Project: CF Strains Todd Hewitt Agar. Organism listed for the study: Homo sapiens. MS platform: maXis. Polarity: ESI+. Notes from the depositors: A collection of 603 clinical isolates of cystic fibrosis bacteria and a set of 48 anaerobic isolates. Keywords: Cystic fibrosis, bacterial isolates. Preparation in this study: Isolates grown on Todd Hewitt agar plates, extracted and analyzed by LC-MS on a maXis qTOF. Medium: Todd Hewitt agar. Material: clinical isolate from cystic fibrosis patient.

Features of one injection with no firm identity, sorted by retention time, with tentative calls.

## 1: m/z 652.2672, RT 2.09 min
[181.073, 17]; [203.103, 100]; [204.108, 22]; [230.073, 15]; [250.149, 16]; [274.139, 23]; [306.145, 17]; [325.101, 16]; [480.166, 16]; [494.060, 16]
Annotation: Unknown.

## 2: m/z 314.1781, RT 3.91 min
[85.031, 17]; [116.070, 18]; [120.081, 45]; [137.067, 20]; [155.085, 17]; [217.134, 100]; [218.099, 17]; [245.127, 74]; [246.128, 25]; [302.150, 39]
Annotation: Fragments with one fitting formula: 120.081 C8H10N+, 116.070 C5H10NO2+.

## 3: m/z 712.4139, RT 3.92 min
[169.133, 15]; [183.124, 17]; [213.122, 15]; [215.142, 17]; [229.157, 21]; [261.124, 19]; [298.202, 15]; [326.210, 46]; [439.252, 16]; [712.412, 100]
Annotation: No confident match or formula.

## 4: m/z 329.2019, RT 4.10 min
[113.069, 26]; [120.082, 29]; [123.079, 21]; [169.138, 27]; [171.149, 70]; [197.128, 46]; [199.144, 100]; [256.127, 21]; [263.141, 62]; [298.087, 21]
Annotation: Unknown.

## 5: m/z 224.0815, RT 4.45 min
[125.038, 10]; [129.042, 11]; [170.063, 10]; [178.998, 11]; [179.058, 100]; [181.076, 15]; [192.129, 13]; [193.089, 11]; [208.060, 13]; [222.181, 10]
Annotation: Tentatively phenazine-1-carboxamide, NC(=O)c1cccc2nc3ccccc3nc12 or a related isomer (C13H9N3O, [M+H]+). Estimated probability 0.57.
Assigned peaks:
- m/z 181.076 C12H9N2+
- m/z 179.058 C12H7N2+
Possible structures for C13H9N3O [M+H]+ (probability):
- phenazine-1-carboxamide, NC(=O)c1cccc2nc3ccccc3nc12, p=43%
- none of these, p=57%

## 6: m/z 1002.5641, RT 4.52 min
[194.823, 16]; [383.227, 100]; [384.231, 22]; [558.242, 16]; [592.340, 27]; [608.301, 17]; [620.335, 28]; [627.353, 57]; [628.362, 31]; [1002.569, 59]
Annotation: Tentative composition C50H84NO19+. Estimated probability 0.57.
Assigned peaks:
- m/z 1002.569 precursor
- m/z 628.362 C32H54NO11+
- m/z 627.353 C29H55O14+
- m/z 558.242 C22H40NO15+
- m/z 383.227 C17H35O9+

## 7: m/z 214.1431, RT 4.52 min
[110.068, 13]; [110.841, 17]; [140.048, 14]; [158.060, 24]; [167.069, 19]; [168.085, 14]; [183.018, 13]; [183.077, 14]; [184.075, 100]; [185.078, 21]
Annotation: Unassigned.

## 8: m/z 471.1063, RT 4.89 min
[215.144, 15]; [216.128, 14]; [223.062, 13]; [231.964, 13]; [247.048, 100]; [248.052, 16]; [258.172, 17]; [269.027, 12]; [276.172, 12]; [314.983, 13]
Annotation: Tentative composition C26H16N4NaO4+. Another ion of the same compound would help confirm this.

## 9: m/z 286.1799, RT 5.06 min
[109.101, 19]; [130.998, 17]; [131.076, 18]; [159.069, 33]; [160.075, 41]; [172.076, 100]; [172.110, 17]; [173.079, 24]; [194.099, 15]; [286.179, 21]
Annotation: Ion C18H24NO2+, likely [M+H]+ of C18H23NO2; structure open.

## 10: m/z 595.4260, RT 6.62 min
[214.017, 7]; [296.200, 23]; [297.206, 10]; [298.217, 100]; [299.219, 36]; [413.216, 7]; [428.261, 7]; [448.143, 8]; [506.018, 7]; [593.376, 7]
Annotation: Tentative composition C40H55N2O2+. Estimated probability 0.59.
Assigned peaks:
- m/z 298.217 C20H28NO+
- m/z 296.200 C20H26NO+

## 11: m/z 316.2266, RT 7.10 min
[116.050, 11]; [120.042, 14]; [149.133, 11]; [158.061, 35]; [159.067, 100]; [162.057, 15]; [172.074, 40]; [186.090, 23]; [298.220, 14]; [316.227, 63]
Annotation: Ion C20H30NO2+, likely [M+H]+ of C20H29NO2; structure open. Class: Quinolines and derivatives. Estimated probability 0.86.
Assigned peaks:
- m/z 316.227 precursor
- m/z 186.090 C12H12NO+
- m/z 172.074 C11H10NO+
- m/z 149.133 C11H17+
- m/z 116.050 C8H6N+

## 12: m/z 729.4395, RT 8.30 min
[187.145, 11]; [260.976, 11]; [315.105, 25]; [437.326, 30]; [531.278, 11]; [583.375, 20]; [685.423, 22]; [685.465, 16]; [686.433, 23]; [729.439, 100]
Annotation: Tentative composition C36H66NaO13+. A better scan would help confirm this.

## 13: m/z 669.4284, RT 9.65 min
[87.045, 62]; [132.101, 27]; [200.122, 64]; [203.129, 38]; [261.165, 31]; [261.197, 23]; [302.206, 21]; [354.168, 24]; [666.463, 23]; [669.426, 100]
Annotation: Fragments with one fitting formula: 87.045 C4H7O2+.
